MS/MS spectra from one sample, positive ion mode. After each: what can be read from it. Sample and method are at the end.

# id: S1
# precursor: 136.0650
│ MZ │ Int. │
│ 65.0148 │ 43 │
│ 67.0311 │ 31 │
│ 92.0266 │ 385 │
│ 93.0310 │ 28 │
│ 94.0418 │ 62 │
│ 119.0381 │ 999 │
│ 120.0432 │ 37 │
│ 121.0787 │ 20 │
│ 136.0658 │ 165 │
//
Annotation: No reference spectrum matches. Formula candidates: C4H11ClN3+ 0.25. Mass differences fit NH3 to 119.0381. Retention time: 74 s.

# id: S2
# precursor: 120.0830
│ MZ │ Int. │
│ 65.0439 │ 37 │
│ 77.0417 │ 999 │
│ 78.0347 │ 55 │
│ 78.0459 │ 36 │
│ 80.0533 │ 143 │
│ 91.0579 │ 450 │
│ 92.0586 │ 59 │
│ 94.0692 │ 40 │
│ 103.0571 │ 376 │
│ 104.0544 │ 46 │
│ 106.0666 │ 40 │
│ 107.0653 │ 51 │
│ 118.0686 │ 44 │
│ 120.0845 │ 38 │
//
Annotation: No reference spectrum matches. No formula scored well. Mass differences fit NH3 to 103.0571. Fragments with one fitting formula: 78.0347 C5H4N+. Retention time: 65 s.

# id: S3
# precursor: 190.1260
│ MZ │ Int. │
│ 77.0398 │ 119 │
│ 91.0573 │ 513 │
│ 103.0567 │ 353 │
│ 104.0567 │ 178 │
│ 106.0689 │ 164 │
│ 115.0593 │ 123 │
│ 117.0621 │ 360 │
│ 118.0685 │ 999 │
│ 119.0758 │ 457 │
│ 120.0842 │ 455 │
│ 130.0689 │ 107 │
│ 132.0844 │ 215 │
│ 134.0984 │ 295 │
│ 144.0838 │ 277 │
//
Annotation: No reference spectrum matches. No formula scored well. Mass differences fit C2H6O to 144.0838. Retention time: 67 s.

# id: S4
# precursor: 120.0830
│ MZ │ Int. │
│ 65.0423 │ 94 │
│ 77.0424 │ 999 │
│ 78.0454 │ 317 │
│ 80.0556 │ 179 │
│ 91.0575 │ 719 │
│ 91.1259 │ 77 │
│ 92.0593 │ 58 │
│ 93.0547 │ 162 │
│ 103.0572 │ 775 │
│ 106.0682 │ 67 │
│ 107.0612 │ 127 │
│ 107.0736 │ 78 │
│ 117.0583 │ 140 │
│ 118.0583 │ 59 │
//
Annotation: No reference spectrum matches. No formula scored well. Mass differences fit NH3 to 103.0572. Retention time: 70 s.

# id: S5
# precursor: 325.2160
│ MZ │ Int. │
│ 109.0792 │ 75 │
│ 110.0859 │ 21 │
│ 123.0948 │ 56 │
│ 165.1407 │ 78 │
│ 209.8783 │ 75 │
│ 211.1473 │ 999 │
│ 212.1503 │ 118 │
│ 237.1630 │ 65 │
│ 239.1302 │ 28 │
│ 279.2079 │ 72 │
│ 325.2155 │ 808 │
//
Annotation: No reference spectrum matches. Formula candidates: C15H34O5P+ 0.39. Retention time: 73 s.

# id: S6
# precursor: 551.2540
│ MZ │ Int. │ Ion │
│ 138.0523 │ 139 │  │
│ 251.1408 │ 168 │ C13H19N2O3+ │
│ 279.1148 │ 98 │ C17H15N2O2+ │
│ 295.1076 │ 158 │ C15H16N2NaO3+ │
│ 305.0939 │ 330 │ C18H13N2O3+ │
│ 323.1048 │ 485 │ C18H15N2O4+ │
│ 341.1152 │ 438 │ C18H17N2O5+ │
│ 420.1607 │ 517 │  │
│ 421.1552 │ 80 │  │
│ 438.1693 │ 999 │  │
│ 439.1714 │ 203 │  │
│ 505.2439 │ 100 │ C26H34N4NaO5+ │
│ 533.2437 │ 154 │  │
│ 551.2574 │ 223 │ precursor │
//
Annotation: Ion C27H36N4NaO7+, likely [M+Na]+ of C27H36N4O7; structure open. Retention time: 77 s.

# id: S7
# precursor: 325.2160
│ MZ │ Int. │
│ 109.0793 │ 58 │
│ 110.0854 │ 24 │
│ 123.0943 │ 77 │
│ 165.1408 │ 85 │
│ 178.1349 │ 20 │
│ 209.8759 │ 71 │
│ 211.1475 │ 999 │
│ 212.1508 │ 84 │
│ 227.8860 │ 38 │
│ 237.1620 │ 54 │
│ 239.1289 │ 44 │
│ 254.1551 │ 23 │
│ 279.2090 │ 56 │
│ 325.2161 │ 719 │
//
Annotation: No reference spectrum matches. Formula candidates: C15H34O5P+ 0.35. Retention time: 71 s.

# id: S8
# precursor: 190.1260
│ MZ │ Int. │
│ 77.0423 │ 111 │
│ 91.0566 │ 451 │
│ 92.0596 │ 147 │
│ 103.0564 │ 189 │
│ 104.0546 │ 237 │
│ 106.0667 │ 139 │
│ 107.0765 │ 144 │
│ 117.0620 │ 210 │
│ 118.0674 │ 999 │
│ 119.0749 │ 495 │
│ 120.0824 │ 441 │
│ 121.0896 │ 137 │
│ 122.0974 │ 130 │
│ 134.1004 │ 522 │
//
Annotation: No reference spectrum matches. No formula scored well. Fragments with one fitting formula: 120.0824 C8H10N+. Often a marker: 120.0824 (phenylalanine immonium); isomers are possible. Retention time: 63 s.

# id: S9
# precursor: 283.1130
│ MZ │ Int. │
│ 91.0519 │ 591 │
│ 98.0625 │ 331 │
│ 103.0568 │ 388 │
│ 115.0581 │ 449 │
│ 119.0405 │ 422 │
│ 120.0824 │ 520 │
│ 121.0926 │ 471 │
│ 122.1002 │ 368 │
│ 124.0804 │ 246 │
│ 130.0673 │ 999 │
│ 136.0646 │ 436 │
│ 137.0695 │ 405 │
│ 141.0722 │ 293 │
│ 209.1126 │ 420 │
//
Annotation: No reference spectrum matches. No formula scored well. Mass differences fit C2H2O3 to 209.1126. Fragments with one fitting formula: 120.0824 C8H10N+. Often a marker: 120.0824 (phenylalanine immonium); isomers are possible. Retention time: 77 s.

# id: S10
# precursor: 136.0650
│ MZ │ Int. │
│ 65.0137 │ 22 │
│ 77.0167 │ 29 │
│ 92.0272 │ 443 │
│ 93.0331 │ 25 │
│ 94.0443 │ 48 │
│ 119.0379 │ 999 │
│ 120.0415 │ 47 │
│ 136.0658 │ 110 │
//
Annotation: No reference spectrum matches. Formula candidates: C4H11ClN3+ 0.12. Mass differences fit NH3 to 119.0379. Retention time: 73 s.

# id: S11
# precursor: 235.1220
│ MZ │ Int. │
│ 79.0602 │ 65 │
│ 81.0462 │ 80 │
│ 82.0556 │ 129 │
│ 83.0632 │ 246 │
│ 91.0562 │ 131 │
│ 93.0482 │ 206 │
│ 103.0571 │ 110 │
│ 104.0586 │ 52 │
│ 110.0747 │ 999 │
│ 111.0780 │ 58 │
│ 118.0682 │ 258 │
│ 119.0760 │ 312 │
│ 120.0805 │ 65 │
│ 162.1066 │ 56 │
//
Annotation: Tentative composition C11H15N4O2+. A better scan would help confirm this. Some main peaks are unassigned, so the spectrum may be mixed. Retention time: 74 s.

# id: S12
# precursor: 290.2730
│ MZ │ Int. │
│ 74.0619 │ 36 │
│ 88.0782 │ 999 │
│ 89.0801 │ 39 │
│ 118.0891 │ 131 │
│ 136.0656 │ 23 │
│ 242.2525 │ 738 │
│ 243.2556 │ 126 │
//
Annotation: Tentative composition C16H36NO3+. Some main peaks are unassigned, so the spectrum may be mixed. Retention time: 61 s.

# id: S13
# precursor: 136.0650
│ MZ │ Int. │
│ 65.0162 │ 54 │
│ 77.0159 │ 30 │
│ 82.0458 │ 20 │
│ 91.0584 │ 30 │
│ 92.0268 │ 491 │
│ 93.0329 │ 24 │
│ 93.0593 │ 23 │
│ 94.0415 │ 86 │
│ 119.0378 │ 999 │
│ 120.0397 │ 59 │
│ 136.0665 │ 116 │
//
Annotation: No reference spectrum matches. Formula candidates: C4H11ClN3+ 0.40. Mass differences fit NH3 to 119.0378. Retention time: 76 s.

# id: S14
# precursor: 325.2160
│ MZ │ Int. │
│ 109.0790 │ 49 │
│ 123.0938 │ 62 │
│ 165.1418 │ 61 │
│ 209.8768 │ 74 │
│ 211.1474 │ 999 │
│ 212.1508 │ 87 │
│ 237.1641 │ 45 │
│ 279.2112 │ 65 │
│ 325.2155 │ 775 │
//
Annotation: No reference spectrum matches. Formula candidates: C15H34O5P+ 0.48. Retention time: 76 s.

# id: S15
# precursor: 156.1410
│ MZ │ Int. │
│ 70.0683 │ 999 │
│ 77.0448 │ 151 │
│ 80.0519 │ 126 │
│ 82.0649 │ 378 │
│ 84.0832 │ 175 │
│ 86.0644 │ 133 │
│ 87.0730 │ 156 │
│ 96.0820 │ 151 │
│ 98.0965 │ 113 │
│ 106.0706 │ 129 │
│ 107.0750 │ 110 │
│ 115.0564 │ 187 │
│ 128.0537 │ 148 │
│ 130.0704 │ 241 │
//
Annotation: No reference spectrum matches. No formula scored well. Fragments with one fitting formula: 96.0820 C6H10N+. Retention time: 61 s.

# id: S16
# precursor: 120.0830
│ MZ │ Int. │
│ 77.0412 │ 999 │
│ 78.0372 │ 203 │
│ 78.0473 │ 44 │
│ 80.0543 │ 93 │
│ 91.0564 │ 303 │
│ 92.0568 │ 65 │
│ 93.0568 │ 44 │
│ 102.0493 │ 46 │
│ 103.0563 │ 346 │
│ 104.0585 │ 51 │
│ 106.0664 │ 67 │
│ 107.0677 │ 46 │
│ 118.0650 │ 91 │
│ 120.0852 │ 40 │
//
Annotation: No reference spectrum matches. No formula scored well. Mass differences fit NH3 to 103.0563. Fragments with one fitting formula: 106.0664 C7H8N+. Retention time: 64 s.

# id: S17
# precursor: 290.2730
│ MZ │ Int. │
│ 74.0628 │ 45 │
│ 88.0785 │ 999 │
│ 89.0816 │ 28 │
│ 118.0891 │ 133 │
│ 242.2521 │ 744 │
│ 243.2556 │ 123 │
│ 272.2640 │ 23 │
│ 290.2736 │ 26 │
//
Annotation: Tentative composition C16H36NO3+. Some main peaks are unassigned, so the spectrum may be mixed. Retention time: 63 s.

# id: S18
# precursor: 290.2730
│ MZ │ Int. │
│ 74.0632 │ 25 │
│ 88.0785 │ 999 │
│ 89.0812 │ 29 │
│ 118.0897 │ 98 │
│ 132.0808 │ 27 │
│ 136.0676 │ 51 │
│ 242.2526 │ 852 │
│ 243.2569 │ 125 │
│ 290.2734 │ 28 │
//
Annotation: Tentative composition C16H36NO3+. Some main peaks are unassigned, so the spectrum may be mixed. Retention time: 64 s.

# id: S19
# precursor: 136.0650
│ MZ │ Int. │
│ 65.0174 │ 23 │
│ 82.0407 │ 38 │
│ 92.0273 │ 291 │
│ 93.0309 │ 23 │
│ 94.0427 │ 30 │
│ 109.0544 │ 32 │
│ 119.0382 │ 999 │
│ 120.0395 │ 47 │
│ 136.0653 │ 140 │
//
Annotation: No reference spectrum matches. Formula candidates: C4H11ClN3+ 0.32. Mass differences fit NH3 to 119.0382. Retention time: 72 s.

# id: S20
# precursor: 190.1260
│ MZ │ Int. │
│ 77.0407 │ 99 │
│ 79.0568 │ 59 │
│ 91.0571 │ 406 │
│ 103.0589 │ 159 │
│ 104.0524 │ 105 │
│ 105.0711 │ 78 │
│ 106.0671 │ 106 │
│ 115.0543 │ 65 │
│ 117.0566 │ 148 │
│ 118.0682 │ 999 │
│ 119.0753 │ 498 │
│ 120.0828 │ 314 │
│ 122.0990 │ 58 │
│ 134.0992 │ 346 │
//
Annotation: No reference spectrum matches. No formula scored well. Retention time: 62 s.

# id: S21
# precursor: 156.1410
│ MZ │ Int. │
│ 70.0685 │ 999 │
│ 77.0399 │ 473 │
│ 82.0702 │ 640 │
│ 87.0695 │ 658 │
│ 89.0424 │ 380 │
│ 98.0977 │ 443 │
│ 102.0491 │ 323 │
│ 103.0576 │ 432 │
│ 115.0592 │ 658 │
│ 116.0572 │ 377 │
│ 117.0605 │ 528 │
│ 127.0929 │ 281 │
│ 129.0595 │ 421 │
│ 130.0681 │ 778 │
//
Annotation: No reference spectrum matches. No formula scored well. Fragments with one fitting formula: 98.0977 C6H12N+. Retention time: 63 s.

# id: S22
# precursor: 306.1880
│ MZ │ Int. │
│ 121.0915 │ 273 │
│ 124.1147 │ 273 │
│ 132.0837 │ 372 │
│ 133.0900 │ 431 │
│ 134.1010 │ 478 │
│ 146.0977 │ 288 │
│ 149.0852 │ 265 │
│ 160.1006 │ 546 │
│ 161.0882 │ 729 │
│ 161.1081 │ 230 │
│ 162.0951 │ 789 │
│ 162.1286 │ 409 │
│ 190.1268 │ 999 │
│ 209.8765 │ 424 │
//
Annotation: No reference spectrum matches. No formula scored well. Fragments with one fitting formula: 162.1286 C11H16N+, 146.0977 C10H12N+. Retention time: 71 s.

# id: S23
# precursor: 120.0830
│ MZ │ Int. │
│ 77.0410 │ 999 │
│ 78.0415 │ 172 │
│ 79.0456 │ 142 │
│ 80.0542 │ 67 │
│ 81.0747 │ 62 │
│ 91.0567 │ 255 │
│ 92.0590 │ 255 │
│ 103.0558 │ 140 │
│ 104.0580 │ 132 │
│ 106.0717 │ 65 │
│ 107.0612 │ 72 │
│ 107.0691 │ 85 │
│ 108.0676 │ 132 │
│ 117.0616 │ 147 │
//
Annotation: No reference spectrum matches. No formula scored well. Mass differences fit NH3 to 103.0558. Retention time: 75 s.

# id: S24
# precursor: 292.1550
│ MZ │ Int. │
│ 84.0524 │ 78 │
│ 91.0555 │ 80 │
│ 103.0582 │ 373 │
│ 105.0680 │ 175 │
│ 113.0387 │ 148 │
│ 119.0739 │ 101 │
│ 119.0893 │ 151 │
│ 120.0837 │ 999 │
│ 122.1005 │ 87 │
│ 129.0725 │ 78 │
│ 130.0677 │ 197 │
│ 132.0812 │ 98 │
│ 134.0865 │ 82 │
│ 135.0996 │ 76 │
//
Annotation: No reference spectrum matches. No formula scored well. Fragments with one fitting formula: 132.0812 C9H10N+, 113.0387 C9H5+, 91.0555 C7H7+. Retention time: 72 s.

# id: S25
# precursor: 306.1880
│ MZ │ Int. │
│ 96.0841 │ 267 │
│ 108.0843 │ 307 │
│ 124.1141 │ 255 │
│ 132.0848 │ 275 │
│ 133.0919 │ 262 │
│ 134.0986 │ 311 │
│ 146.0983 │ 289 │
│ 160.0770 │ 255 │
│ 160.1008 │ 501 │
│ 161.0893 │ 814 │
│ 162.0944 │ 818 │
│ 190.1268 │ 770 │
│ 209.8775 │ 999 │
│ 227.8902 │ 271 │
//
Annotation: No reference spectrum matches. No formula scored well. Retention time: 71 s.

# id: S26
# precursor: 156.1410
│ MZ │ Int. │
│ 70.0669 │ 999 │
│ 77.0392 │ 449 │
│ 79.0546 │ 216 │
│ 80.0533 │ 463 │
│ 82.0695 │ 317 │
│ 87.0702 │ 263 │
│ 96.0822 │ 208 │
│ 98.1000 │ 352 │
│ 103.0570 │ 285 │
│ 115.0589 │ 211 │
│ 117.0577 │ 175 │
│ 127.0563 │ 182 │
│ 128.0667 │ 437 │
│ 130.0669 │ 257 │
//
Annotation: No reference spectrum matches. No formula scored well. Fragments with one fitting formula: 96.0822 C6H10N+. Retention time: 62 s.

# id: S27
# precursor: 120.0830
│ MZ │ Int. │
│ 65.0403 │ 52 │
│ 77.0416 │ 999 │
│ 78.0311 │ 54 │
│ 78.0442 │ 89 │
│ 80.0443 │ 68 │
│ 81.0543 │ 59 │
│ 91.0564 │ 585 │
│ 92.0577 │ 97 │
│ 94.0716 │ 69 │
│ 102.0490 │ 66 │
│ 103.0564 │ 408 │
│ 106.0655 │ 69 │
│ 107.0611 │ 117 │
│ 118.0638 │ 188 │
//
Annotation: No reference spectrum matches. No formula scored well. Mass differences fit NH3 to 103.0564. Fragments with one fitting formula: 106.0655 C7H8N+. Retention time: 68 s.

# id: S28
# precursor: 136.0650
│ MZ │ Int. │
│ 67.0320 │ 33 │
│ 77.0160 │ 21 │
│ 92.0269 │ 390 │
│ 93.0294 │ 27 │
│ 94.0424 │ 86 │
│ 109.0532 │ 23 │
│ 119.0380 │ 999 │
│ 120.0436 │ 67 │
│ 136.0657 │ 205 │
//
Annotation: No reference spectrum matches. Formula candidates: C4H11ClN3+ 0.42. Mass differences fit NH3 to 119.0380. Retention time: 75 s.

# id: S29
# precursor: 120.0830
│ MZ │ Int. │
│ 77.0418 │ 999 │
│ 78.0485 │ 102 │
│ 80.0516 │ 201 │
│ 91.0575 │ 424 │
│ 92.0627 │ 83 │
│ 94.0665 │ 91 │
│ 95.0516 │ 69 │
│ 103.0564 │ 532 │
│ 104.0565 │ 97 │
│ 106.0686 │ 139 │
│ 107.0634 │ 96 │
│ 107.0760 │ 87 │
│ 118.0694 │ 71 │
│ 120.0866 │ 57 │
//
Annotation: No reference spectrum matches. No formula scored well. Mass differences fit NH3 to 103.0564. Fragments with one fitting formula: 94.0665 C6H8N+. Retention time: 66 s.

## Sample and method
Organism: Bacillus velezensis
Mass spectrometer: Xevo G2 Q-Tof
Preparation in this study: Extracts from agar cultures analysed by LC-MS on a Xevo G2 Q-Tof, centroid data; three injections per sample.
This injection: treatment: monoculture (no co-culture partner); medium: LB
Title: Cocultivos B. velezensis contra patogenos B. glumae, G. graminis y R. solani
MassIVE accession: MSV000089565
